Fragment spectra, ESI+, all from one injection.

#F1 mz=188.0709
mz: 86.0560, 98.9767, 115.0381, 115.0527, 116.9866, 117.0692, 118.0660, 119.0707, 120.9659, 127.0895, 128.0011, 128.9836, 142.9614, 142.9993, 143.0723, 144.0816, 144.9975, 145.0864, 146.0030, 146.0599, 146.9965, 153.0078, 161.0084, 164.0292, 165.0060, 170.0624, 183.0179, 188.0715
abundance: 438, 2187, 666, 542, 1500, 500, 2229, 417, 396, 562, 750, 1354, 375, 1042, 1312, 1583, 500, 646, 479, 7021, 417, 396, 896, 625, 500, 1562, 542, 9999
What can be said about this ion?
The ion is C11H10NO2+. Observed at 165 s.

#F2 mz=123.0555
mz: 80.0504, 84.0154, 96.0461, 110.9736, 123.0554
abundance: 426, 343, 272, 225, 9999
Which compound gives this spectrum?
Ion formula probably C6H7N2O+. Observed at 157 s.

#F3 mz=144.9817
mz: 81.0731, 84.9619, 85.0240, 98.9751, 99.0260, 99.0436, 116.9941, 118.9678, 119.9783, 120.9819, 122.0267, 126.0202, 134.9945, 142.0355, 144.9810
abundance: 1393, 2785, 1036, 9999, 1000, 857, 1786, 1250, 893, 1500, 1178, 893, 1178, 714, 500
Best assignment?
Likely inorganic or metal-containing ion. A better scan would help confirm this. Observed at 66 s.

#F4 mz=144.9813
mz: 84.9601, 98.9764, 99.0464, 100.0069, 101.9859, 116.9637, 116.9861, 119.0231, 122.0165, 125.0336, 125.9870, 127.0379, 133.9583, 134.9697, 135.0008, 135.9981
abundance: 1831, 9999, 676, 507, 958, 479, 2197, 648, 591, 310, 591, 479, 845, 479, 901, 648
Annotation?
Likely inorganic or metal-containing ion. Observed at 115 s.

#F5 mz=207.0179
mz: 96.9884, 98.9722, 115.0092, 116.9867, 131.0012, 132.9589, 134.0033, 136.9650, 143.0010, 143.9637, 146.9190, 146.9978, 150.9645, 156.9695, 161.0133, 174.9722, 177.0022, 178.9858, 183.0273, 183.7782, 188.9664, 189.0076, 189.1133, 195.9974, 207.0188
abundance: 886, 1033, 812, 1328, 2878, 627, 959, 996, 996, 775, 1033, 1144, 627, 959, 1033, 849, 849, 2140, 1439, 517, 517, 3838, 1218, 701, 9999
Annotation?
Precursor loses H2O to 189.0076, C2H4 to 178.9858, CH2O2 + H2O to 143.0010. Observed at 110 s.

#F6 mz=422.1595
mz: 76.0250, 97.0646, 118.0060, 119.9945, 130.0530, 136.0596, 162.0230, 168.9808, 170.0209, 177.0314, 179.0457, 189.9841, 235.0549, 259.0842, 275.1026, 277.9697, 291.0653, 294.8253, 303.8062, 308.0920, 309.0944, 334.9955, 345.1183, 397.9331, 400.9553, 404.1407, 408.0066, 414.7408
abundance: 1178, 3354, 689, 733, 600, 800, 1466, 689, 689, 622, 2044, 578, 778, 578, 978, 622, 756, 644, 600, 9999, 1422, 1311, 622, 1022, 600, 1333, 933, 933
assignment: -, C6H9O+, -, -, -, C4H10NO4+, C8H6N2S+•, C3H5O6S+, -, -, C8H7N2O3+, -, C7H11N2O7+, C8H19O7S+, C14H15N2O4+, -, -, -, -, -, -, -, -, -, -, -, -, -
Identity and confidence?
Ion formula probably C16H28N3O8S+. A better scan would help confirm this. Observed at 192 s.

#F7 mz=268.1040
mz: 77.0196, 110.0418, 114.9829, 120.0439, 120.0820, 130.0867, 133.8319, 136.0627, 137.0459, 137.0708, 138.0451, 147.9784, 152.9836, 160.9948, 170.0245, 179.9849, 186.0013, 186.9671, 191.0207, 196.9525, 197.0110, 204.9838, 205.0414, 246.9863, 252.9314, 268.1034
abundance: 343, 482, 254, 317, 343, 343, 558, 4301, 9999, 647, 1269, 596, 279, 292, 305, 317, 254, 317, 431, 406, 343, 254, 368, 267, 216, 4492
assignment: -, -, -, -, -, -, -, C7H8N2O+•, C5H5N4O+, C7H9N2O+, -, -, -, -, -, -, -, -, -, -, -, -, -, -, -, precursor
What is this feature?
[M+H]+ of C10H13N5O4; a weak lead is Adenosine, Nc1ncnc2c1ncn2C1OC(CO)C(O)C1O or something close to it. A better scan would help confirm this. Observed at 58 s.
Candidates for C10H13N5O4 [M+H]+, with the chance of each: Adenosine, Nc1ncnc2c1ncn2C1OC(CO)C(O)C1O 0.26; 2-(6-aminopurin-9-yl)-5-(hydroxymethyl)oxolane-2,3-diol, Nc1ncnc2c1ncn2C1(O)OC(CO)CC1O 0.05; 2-(6-aminopurin-9-yl)-2-(hydroxymethyl)oxolane-3,4-diol, Nc1ncnc2c1ncn2C1(CO)OCC(O)C1O 0.04; something else 0.65

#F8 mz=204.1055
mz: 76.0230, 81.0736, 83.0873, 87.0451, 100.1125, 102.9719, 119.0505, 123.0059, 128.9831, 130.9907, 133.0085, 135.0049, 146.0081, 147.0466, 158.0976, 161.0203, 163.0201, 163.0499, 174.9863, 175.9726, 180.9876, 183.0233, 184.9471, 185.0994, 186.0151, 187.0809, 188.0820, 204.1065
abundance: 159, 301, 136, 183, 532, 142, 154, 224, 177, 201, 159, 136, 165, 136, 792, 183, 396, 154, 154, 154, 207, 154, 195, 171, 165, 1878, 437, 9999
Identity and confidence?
Unassigned. Observed at 265 s.

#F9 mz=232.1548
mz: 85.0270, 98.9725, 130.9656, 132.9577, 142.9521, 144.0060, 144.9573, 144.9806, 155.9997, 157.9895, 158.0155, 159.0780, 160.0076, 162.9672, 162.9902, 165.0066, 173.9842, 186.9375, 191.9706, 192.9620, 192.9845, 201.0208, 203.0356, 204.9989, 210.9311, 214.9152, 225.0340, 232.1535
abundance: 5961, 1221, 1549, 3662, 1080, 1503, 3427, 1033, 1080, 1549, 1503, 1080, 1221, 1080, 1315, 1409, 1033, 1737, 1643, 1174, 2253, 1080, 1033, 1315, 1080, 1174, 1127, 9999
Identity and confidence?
The ion is C11H22NO4+. A better scan would help confirm this. Some main peaks are unassigned, so the spectrum may be mixed. Observed at 87 s.

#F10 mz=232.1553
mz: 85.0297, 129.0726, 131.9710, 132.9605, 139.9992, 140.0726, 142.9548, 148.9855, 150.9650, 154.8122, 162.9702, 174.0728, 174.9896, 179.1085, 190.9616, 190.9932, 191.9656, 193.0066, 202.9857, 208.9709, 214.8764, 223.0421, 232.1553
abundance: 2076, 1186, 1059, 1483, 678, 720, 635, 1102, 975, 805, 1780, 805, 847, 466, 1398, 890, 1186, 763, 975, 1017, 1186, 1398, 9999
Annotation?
The ion is C11H22NO4+. A better scan would help confirm this. Some main peaks are unassigned, so the spectrum may be mixed. Observed at 116 s.

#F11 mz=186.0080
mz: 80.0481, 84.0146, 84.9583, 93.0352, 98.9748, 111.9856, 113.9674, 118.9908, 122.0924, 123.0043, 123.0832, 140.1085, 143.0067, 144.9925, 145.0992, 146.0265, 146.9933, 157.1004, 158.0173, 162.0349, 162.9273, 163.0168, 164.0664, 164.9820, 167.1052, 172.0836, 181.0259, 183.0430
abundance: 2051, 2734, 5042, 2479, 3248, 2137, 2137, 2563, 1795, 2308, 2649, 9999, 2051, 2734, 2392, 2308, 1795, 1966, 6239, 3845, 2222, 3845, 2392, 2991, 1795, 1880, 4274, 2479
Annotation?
No annotation. Observed at 252 s.

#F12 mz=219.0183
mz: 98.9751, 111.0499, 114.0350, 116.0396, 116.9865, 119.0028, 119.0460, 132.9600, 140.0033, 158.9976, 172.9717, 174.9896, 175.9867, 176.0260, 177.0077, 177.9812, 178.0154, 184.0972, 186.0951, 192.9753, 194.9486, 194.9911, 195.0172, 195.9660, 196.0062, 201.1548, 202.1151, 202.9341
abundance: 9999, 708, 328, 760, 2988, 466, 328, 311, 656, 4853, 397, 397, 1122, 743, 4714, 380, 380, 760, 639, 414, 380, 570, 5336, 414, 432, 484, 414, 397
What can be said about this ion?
Likely metal adduct ion. Observed at 84 s.

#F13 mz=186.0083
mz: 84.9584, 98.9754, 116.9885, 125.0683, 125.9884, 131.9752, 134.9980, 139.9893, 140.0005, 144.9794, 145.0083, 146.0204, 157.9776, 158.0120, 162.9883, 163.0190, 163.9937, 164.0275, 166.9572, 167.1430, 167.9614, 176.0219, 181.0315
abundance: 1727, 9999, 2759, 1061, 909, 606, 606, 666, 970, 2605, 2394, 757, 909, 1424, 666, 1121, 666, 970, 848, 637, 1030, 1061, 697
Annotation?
Likely calcium adduct ion: CaC6H7N2ONa+. Observed at 68 s.

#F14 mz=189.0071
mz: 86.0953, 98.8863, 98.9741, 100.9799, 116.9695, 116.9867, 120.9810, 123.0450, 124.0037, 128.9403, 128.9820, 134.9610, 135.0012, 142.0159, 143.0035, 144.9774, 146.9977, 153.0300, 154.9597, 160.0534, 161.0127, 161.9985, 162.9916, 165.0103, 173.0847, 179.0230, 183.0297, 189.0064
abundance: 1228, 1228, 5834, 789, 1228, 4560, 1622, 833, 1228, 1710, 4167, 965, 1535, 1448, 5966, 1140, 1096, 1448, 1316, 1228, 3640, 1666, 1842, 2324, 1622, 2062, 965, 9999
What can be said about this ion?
Ion formula probably C6H6ClN2O3+. A better scan would help confirm this. Observed at 85 s.

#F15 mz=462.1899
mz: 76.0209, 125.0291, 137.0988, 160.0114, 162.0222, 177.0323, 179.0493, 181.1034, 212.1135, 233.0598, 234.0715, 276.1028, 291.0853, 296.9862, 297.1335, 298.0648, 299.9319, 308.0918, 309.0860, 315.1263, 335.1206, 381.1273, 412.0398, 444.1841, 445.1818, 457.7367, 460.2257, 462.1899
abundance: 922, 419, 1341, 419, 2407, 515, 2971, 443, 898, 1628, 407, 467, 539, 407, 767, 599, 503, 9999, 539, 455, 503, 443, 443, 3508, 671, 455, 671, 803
assignment: C2H6NS+, -, -, -, C5H8NO3S+, -, C13H7O+, C11H17S+, C7H18NO6+, -, C7H12N3O6+, -, C7H19N2O8S+, -, -, C11H12N3O7+, -, -, -, C15H23O5S+, C16H19N2O6+, -, -, -, -, -, -, precursor
Best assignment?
Likely formula C19H31N3O8S ([M+H]+, ion C19H32N3O8S+). Likely class: Carboxylic acids and derivatives. Observed at 246 s.

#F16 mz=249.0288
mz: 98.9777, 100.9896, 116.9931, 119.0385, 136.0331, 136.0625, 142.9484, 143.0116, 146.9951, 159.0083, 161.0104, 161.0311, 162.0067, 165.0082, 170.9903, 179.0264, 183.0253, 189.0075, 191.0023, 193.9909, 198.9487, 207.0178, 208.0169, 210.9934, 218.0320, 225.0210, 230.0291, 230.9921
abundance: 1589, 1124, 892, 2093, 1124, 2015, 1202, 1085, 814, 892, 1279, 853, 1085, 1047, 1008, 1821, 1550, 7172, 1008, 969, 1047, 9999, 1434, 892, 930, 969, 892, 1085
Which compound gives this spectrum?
Precursor loses C2H2O to 207.0178, C2H4O2 to 189.0075. Observed at 143 s.

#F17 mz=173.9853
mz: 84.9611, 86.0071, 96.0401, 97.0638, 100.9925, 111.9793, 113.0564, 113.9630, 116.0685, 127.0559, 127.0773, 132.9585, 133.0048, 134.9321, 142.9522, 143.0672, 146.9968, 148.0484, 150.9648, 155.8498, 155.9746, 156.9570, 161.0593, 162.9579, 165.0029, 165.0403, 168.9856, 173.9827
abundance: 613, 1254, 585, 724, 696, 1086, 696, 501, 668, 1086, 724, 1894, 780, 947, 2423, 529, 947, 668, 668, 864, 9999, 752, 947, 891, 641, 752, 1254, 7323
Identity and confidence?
Formula candidates: C5H4NO4S+ (29% of fragment height). If right, neutral C5H3NO4S, [M+H]+. If C5H4NO4S+: fragments: 132.9585 C3HO4S+, 113.9630 C3NO2S+. Precursor loses H2O to 155.9746. Observed at 148 s.

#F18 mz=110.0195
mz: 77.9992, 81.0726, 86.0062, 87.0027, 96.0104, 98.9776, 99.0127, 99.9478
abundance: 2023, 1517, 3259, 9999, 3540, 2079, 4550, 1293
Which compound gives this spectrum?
Likely magnesium adduct ion: MgC2H7O2Na+. Observed at 209 s.

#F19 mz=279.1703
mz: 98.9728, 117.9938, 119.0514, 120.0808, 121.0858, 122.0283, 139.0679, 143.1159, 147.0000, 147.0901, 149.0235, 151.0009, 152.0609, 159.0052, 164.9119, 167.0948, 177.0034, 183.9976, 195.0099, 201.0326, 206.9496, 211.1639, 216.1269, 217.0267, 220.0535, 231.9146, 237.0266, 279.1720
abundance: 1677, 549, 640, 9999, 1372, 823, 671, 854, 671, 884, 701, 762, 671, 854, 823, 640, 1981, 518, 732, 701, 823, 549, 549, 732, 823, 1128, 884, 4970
assignment: -, -, -, C8H10N+, -, -, -, -, -, C9H11N2+, C8H5O3+, -, -, -, -, -, -, -, -, -, -, -, -, -, -, -, -, precursor
Best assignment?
Likely formula C15H22N2O3 ([M+H]+, ion C15H23N2O3+). Likely class: Carboxylic acids and derivatives. Observed at 252 s.

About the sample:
MS platform: maXis
Run type: pooled QC
Study: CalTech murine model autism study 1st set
